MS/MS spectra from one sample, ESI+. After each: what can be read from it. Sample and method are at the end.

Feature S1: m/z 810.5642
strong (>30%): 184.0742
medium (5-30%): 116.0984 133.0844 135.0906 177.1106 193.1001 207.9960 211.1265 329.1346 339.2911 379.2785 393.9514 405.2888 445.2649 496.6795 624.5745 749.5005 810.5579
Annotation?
Best ion formula, uncertain: C45H81NO9P+. Class: Glycerophospholipids. Elutes at 7.2 min.

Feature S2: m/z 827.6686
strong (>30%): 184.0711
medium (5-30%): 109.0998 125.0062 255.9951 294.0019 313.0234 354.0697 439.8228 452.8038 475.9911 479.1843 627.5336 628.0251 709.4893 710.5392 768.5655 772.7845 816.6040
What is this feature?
Best ion formula, uncertain: C48H93NO7P+. The selected precursor is its M+1 isotope peak. Elutes at 8.2 min.

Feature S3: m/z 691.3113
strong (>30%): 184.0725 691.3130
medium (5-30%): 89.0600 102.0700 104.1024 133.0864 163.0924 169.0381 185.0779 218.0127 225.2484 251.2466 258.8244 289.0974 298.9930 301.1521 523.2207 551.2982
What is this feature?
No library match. Formula: undetermined. Fragments with one fitting formula: 133.0864 C6H13O3+, 89.0600 C4H9O2+. Elutes at 8.6 min.

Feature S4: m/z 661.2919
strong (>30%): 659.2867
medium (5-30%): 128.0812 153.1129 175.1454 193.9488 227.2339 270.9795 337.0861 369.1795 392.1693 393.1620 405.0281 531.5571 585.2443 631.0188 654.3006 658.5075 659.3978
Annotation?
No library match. Formula: undetermined. Fragments with one fitting formula: 153.1129 C7H13N4+, 128.0812 C5H10N3O+. Elutes at 8.6 min.

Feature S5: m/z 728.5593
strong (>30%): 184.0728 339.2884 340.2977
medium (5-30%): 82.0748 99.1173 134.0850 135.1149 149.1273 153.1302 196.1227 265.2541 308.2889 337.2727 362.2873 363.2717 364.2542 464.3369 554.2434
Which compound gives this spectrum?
Best ion formula, uncertain: C41H79NO7P+. Elutes at 8.8 min.

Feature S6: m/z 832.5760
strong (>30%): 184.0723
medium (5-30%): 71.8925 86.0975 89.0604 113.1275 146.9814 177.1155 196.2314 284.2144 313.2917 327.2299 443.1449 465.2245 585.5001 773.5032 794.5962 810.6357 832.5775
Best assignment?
Best ion formula, uncertain: C46H84NNaO8P+. A better scan would help confirm this. Elutes at 9.0 min.

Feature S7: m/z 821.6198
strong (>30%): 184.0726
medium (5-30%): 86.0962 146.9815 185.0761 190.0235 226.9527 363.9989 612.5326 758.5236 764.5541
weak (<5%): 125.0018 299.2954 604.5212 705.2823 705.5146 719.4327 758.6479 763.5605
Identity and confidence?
Tentatively the lipid PC O-40:6 (C48H86NO7P, [M+H]+). The selected precursor is its M+1 isotope peak. Elutes at 9.4 min.

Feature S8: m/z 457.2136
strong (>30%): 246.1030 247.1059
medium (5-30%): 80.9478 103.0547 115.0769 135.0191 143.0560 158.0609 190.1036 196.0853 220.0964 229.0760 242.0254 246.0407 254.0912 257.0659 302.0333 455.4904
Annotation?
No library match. Formula: undetermined. Fragments with one fitting formula: 103.0547 C8H7+. Elutes at 9.7 min.

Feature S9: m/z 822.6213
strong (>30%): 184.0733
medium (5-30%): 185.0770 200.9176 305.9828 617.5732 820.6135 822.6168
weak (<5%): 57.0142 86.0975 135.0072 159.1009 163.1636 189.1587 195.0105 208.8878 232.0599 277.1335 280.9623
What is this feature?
Tentatively the lipid PC 36:0;O2 (C44H88NO10P, [M+H]+). Elutes at 9.8 min.

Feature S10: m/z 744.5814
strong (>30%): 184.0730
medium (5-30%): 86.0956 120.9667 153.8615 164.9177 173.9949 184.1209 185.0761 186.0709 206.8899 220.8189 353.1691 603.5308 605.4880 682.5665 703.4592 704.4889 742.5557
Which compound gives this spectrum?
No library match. Formula: undetermined. Fragments with one fitting formula: 86.0956 C5H12N+. Elutes at 10.6 min.

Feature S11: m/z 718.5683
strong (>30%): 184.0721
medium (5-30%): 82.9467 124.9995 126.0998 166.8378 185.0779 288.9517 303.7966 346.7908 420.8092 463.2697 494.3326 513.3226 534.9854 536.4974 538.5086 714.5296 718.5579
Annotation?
Tentatively the lipid PC O-32:1 (C40H80NO7P, [M+H]+). A better scan would help confirm this. Elutes at 10.6 min.

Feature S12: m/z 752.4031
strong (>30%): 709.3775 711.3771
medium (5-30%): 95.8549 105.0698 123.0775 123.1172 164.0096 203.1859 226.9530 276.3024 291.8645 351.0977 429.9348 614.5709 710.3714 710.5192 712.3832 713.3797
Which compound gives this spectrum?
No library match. Formula: undetermined. Fragments with one fitting formula: 123.1172 C9H15+, 105.0698 C8H9+. Elutes at 11.7 min.

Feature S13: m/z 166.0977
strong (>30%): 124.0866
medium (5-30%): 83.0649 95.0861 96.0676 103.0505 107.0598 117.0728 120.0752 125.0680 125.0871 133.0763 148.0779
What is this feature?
Best ion formula, uncertain: C8H12N3O+. Elutes at 12.0 min.

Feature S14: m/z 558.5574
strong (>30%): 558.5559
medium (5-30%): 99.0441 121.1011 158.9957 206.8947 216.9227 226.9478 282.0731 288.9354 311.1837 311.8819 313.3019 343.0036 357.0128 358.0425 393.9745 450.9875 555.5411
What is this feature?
Best ion formula, uncertain: C36H73NNaO+. Another ion of the same compound would help confirm this. Much of the strong signal is not assigned to this ion. Elutes at 12.4 min.

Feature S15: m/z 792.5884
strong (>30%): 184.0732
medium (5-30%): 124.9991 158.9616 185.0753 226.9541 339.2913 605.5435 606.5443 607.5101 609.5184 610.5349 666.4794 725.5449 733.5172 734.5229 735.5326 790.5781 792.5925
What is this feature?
Likely the lipid PC O-38:6 (C46H82NO7P, [M+H]+). Elutes at 13.2 min.

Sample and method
Source: Homo sapiens
Acquired on: maXis
Study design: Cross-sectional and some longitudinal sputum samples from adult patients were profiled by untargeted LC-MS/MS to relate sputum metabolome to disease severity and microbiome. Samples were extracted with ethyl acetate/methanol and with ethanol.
Material: sputum
Method: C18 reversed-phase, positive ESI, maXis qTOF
Dataset: Cross Sectional CF Sputum Samples
